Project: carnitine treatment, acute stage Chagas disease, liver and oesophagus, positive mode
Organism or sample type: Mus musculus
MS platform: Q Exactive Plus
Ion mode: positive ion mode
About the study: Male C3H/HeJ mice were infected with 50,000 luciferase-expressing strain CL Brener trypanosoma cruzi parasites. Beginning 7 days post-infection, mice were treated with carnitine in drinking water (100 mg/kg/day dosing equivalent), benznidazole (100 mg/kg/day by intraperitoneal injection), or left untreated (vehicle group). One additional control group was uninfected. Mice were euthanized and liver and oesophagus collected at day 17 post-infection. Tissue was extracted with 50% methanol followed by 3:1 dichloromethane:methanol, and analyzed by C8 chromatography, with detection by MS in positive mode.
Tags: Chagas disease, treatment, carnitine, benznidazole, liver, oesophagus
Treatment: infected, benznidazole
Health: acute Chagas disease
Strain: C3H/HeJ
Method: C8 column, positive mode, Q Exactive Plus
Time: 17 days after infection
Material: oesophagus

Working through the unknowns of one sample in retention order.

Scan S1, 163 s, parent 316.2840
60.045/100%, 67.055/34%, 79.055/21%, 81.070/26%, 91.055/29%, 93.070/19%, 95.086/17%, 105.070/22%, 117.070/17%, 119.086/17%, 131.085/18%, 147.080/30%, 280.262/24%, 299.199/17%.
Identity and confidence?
Ion formula probably C18H38NO3+. (p = 0.84).
Assigned peaks: 60.045: C2H6NO+; 67.055: C5H7+; 79.055: C6H7+; 81.070: C6H9+; 91.055: C7H7+; 93.070: C7H9+; 95.086: C7H11+; 105.070: C8H9+; 117.070: C9H9+; 119.086: C9H11+; 131.085: C10H11+

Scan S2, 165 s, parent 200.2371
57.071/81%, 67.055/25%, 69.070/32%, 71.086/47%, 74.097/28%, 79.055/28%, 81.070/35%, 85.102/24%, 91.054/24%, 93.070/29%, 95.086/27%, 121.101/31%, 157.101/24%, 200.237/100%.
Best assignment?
The ion is C13H30N+.

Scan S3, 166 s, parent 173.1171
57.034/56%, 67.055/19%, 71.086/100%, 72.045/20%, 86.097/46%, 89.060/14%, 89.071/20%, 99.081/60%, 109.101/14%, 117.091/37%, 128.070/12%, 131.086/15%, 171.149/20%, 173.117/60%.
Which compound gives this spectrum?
Losses from the precursor: CH2O2 + H2O to 109.101. Small ions: 109.101 C8H13+, 99.081 C6H11O+, 89.060 C4H9O2+, 71.086 C5H11+, 67.055 C5H7+, 57.034 C3H5O+. Formula: undetermined. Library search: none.

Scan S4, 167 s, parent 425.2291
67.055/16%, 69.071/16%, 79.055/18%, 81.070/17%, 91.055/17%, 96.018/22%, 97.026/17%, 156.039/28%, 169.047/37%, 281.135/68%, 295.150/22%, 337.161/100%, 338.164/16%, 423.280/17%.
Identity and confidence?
Ion formula probably C21H38KO6+. This ion alone may not settle the call.

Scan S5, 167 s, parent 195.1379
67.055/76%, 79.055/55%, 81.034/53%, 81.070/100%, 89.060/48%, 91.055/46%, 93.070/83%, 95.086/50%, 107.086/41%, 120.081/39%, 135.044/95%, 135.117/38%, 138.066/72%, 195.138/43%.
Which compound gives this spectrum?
Losses from the precursor: C2H4O2 to 135.117. Small ions: 138.066 C6H8N3O+, 135.117 C10H15+, 120.081 C8H10N+, 107.086 C8H11+, 95.086 C7H11+, 93.070 C7H9+, 91.055 C7H7+, 89.060 C4H9O2+, 81.070 C6H9+, 81.034 C5H5O+, 79.055 C6H7+, 67.055 C5H7+. Commonly read as 120.081 (phenylalanine immonium), 91.055 (benzyl or tropylium), 89.060 (polyethylene glycol unit), though other structures fit. Formula: undetermined. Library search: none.

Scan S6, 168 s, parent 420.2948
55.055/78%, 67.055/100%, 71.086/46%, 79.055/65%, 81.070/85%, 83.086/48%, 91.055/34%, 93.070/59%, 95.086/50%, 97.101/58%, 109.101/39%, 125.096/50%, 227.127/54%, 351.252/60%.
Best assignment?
Ion formula probably C21H42NO7+. (p = 0.68).
Assigned peaks: 55.055: C4H7+; 67.055: C5H7+; 71.086: C5H11+; 79.055: C6H7+; 81.070: C6H9+; 83.086: C6H11+; 91.055: C7H7+; 93.070: C7H9+; 95.086: C7H11+; 97.101: C7H13+; 109.101: C8H13+; 125.096: C8H13O+; 227.127: C12H19O4+

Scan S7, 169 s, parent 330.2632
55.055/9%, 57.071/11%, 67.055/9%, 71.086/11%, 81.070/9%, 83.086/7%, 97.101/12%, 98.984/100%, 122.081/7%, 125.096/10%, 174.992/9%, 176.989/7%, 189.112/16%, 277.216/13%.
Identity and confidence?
Likely formula C18H32O4 ([M+NH4]+, ion C18H36NO4+). Much of the strong signal is not assigned to this ion.

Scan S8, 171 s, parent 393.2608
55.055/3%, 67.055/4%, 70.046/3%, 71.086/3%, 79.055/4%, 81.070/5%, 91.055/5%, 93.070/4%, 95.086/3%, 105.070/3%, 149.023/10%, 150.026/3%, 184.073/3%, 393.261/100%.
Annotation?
The ion is C21H38NaO5+. (p = 0.93).
Assigned peaks: 55.055: C4H7+; 67.055: C5H7+; 71.086: C5H11+; 79.055: C6H7+; 81.070: C6H9+; 91.055: C7H7+; 93.070: C7H9+; 95.086: C7H11+; 105.070: C8H9+; 184.073: C9H12O4+•; 393.261: C21H38NaO5+ (precursor)

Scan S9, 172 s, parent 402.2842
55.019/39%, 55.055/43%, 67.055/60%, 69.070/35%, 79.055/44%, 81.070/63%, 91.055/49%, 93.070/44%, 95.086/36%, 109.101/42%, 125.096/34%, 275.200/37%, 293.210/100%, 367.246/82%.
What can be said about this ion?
Tentatively the lipid MG 18:3;O2 (C21H36O6, [M+NH4]+). (p = 0.66).
Assigned peaks: 55.019: C3H3O+; 55.055: C4H7+; 67.055: C5H7+; 69.070: C5H9+; 79.055: C6H7+; 81.070: C6H9+; 91.055: C7H7+; 93.070: C7H9+; 95.086: C7H11+; 109.101: C8H13+; 125.096: C8H13O+; 275.200: C18H27O2+; 293.210: C18H29O3+

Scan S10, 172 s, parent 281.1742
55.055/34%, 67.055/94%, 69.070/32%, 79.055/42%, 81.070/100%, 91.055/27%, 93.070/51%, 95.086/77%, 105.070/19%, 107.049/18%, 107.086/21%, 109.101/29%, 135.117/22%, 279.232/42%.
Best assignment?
Losses from the precursor: C6H10O4 to 135.117. Small ions: 135.117 C10H15+, 109.101 C8H13+, 107.086 C8H11+, 105.070 C8H9+, 95.086 C7H11+, 93.070 C7H9+, 91.055 C7H7+, 81.070 C6H9+, 79.055 C6H7+, 69.070 C5H9+, 67.055 C5H7+, 55.055 C4H7+. Commonly read as 91.055 (benzyl or tropylium), though other structures fit. Formula: undetermined. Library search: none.

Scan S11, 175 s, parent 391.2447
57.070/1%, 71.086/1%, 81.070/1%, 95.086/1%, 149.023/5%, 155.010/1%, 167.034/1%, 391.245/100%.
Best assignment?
Likely formula C21H36O5 ([M+Na]+, ion C21H36NaO5+). A better scan would help confirm this. (p = 0.87).
Assigned peaks: 57.070: C4H9+; 71.086: C5H11+; 81.070: C6H9+; 95.086: C7H11+; 149.023: C8H5O3+; 167.034: C8H7O4+; 391.245: C21H36NaO5+ (precursor)

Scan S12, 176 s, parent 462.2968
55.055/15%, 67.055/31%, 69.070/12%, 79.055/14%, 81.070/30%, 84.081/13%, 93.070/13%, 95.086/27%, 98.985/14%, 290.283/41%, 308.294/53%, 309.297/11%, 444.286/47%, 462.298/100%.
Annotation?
Likely the lipid LPE O-18:3 (C23H44NO6P, [M+H]+). (p = 0.84).
Assigned peaks: 55.055: C4H7+; 67.055: C5H7+; 69.070: C5H9+; 79.055: C6H7+; 81.070: C6H9+; 84.081: C5H10N+; 93.070: C7H9+; 95.086: C7H11+; 98.985: H4O4P+; 290.283: C20H36N+; 308.294: C20H38NO+; 444.286: C23H43NO5P+ loss of H2O; 462.298: C23H45NO6P+ (precursor)

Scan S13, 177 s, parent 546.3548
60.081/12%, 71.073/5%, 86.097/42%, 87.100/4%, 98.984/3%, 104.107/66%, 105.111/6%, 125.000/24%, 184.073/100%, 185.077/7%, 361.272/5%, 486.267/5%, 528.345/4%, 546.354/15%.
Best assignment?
Tentatively the lipid LPC 20:3 (C28H52NO7P, [M+H]+). (p = 0.62).
Assigned peaks: 60.081: C3H10N+; 86.097: C5H12N+; 104.107: C5H14NO+; 125.000: C2H6O4P+; 184.073: C5H15NO4P+; 361.272: C23H37O3+; 546.354: C28H53NO7P+ (precursor)

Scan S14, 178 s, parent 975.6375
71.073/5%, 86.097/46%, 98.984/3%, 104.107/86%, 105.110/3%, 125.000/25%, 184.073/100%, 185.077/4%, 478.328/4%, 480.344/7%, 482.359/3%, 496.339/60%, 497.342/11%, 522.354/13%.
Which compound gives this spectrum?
Small ions: 104.107 C5H14NO+, 86.097 C5H12N+. Commonly read as 104.107 (choline), though other structures fit. Formula: undetermined. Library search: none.

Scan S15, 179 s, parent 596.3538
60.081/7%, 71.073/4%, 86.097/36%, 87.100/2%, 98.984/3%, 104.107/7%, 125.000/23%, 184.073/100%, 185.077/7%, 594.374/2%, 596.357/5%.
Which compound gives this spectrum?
Likely the lipid PC 20:1;O2 (C28H54NO10P, [M+H]+). (p = 0.78).
Assigned peaks: 60.081: C3H10N+; 86.097: C5H12N+; 104.107: C5H14NO+; 125.000: C2H6O4P+; 184.073: C5H15NO4P+; 596.357: C28H55NO10P+ (precursor)

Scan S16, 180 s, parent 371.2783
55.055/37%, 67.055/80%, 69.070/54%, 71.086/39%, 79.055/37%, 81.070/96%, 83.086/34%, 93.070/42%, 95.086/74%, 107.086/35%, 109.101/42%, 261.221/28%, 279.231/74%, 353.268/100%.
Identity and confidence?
Likely formula C21H38O5 ([M+H]+, ion C21H39O5+). (p = 0.71).
Assigned peaks: 55.055: C4H7+; 67.055: C5H7+; 69.070: C5H9+; 71.086: C5H11+; 79.055: C6H7+; 81.070: C6H9+; 83.086: C6H11+; 93.070: C7H9+; 95.086: C7H11+; 107.086: C8H11+; 109.101: C8H13+; 261.221: C18H29O+; 279.231: C18H31O2+ loss of C3H8O3; 353.268: C21H37O4+ loss of H2O

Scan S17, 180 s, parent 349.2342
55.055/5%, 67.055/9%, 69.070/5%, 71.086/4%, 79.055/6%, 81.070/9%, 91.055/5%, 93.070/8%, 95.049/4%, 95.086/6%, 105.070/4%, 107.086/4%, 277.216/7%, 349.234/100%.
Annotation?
Ion formula probably C19H34NaO4+. (p = 0.54).
Assigned peaks: 55.055: C4H7+; 67.055: C5H7+; 69.070: C5H9+; 71.086: C5H11+; 79.055: C6H7+; 81.070: C6H9+; 91.055: C7H7+; 93.070: C7H9+; 95.049: C6H7O+; 95.086: C7H11+; 105.070: C8H9+; 107.086: C8H11+; 349.234: C19H34NaO4+ (precursor)

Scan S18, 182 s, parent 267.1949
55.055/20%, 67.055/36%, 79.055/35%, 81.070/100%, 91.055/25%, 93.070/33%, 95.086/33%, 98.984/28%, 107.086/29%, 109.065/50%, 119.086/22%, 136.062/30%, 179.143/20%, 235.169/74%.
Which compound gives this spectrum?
Tentatively the lipid FA 15:3;O methyl ester (C16H26O3, [M+H]+). (p = 0.56).
Assigned peaks: 55.055: C4H7+; 67.055: C5H7+; 79.055: C6H7+; 81.070: C6H9+; 91.055: C7H7+; 93.070: C7H9+; 95.086: C7H11+; 107.086: C8H11+; 109.065: C7H9O+; 119.086: C9H11+; 179.143: C12H19O+ loss of C4H8O2; 235.169: C15H23O2+ loss of CH4O

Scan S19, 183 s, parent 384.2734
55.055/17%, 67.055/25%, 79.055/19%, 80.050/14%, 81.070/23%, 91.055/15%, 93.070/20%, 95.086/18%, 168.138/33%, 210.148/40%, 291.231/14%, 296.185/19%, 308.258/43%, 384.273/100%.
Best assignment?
Ion formula probably C21H38NO5+. A better scan would help confirm this. (p = 0.88).
Assigned peaks: 55.055: C4H7+; 67.055: C5H7+; 79.055: C6H7+; 81.070: C6H9+; 91.055: C7H7+; 93.070: C7H9+; 95.086: C7H11+; 168.138: C10H18NO+; 210.148: C12H20NO2+; 291.231: C19H31O2+ loss of C2H7NO3; 296.185: C16H26NO4+ loss of C5H12O; 308.258: C19H34NO2+ loss of C2H4O3; 384.273: C21H38NO5+ (precursor)

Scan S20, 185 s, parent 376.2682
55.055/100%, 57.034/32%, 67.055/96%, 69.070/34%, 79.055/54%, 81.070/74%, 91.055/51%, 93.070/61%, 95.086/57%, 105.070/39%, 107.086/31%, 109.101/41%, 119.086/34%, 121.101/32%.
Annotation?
Likely formula C19H34O6 ([M+NH4]+, ion C19H38NO6+). (p = 0.84).
Assigned peaks: 55.055: C4H7+; 57.034: C3H5O+; 67.055: C5H7+; 69.070: C5H9+; 79.055: C6H7+; 81.070: C6H9+; 91.055: C7H7+; 93.070: C7H9+; 95.086: C7H11+; 105.070: C8H9+; 107.086: C8H11+; 109.101: C8H13+; 119.086: C9H11+; 121.101: C9H13+

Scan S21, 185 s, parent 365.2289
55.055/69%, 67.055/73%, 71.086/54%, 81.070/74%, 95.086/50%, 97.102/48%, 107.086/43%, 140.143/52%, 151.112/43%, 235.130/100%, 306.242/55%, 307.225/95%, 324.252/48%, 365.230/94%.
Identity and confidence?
Small ions: 140.143 C9H18N+, 107.086 C8H11+, 97.102 C7H13+, 95.086 C7H11+, 81.070 C6H9+, 71.086 C5H11+, 67.055 C5H7+, 55.055 C4H7+. Formula: undetermined. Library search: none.

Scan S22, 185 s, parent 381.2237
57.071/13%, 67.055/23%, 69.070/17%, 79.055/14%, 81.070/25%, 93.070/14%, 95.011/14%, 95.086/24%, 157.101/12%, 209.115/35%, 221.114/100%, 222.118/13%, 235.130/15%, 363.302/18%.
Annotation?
Likely formula C19H34O6 ([M+Na]+, ion C19H34NaO6+). (p = 0.78).
Assigned peaks: 57.071: C4H9+; 67.055: C5H7+; 69.070: C5H9+; 79.055: C6H7+; 81.070: C6H9+; 93.070: C7H9+; 95.011: C3H4NaO2+; 95.086: C7H11+; 157.101: C12H13+; 209.115: C10H18NaO3+; 221.114: C11H18NaO3+; 235.130: C12H20NaO3+

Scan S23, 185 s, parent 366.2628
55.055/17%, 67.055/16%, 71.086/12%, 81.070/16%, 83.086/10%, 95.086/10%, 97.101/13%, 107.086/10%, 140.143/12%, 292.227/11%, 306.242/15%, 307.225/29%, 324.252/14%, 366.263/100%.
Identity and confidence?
The ion is C21H36NO4+. (p = 0.99).
Assigned peaks: 55.055: C4H7+; 67.055: C5H7+; 71.086: C5H11+; 81.070: C6H9+; 83.086: C6H11+; 95.086: C7H11+; 97.101: C7H13+; 107.086: C8H11+; 140.143: C9H18N+; 292.227: C18H30NO2+ loss of C3H6O2; 306.242: C19H32NO2+ loss of C2H4O2; 324.252: C19H34NO3+ loss of C2H2O; 366.263: C21H36NO4+ (precursor)

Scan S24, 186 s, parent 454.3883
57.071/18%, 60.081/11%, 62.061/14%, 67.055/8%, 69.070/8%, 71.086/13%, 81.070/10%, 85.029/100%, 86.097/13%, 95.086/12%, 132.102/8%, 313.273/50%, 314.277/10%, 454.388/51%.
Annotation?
The ion is C27H52NO4+. Class: Fatty Acyls. A better scan would help confirm this. (p = 0.96).
Assigned peaks: 57.071: C4H9+; 60.081: C3H10N+; 62.061: C2H8NO+; 67.055: C5H7+; 69.070: C5H9+; 71.086: C5H11+; 81.070: C6H9+; 85.029: C4H5O2+; 86.097: C5H12N+; 95.086: C7H11+; 132.102: C6H14NO2+; 313.273: C19H37O3+; 454.388: C27H52NO4+ (precursor)

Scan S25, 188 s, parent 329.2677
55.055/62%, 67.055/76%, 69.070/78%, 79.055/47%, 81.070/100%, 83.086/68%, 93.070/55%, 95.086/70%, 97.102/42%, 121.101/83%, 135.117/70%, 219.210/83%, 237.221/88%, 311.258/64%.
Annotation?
Tentatively the lipid MG 16:1 (C19H36O4, [M+H]+). (p = 0.52).
Assigned peaks: 55.055: C4H7+; 67.055: C5H7+; 69.070: C5H9+; 79.055: C6H7+; 81.070: C6H9+; 83.086: C6H11+; 93.070: C7H9+; 95.086: C7H11+; 97.102: C7H13+; 121.101: C9H13+; 135.117: C10H15+; 219.210: C16H27+; 237.221: C16H29O+ loss of C3H8O3; 311.258: C19H35O3+ loss of H2O

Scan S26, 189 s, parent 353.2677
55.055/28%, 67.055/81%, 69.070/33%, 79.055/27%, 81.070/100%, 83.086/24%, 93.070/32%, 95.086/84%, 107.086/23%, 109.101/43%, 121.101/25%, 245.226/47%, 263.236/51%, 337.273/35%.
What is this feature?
Likely the lipid MG 18:3 (C21H36O4, [M+H]+). (p = 0.88).
Assigned peaks: 55.055: C4H7+; 67.055: C5H7+; 69.070: C5H9+; 79.055: C6H7+; 81.070: C6H9+; 83.086: C6H11+; 93.070: C7H9+; 95.086: C7H11+; 107.086: C8H11+; 109.101: C8H13+; 121.101: C9H13+; 245.226: C18H29+; 263.236: C18H31O+ loss of C3H6O3

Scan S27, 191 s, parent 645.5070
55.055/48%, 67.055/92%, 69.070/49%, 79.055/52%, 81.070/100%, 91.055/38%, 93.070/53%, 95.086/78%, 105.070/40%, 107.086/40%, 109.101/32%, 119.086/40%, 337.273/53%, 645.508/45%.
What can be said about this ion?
Small ions: 119.086 C9H11+, 109.101 C8H13+, 107.086 C8H11+, 105.070 C8H9+, 95.086 C7H11+, 93.070 C7H9+, 91.055 C7H7+, 81.070 C6H9+, 79.055 C6H7+, 69.070 C5H9+, 67.055 C5H7+, 55.055 C4H7+. Commonly read as 91.055 (benzyl or tropylium), though other structures fit. Formula: undetermined. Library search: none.

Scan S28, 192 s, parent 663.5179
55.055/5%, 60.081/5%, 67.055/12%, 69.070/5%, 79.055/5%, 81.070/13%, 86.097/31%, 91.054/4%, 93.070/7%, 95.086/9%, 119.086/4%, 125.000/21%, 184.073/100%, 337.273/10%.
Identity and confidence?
Small ions: 95.086 C7H11+, 93.070 C7H9+, 86.097 C5H12N+, 81.070 C6H9+, 79.055 C6H7+, 69.070 C5H9+, 67.055 C5H7+, 60.081 C3H10N+, 55.055 C4H7+. Formula: undetermined. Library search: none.

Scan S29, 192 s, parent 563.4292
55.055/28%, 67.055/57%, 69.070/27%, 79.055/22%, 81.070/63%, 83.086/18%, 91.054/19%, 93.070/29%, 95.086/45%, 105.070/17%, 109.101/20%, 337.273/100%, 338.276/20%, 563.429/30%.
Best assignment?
Ion formula probably C34H59O6+. (p = 0.74).
Assigned peaks: 55.055: C4H7+; 67.055: C5H7+; 69.070: C5H9+; 79.055: C6H7+; 81.070: C6H9+; 83.086: C6H11+; 91.054: C7H7+; 93.070: C7H9+; 95.086: C7H11+; 105.070: C8H9+; 109.101: C8H13+; 337.273: C21H37O3+; 563.429: C34H59O6+ (precursor)
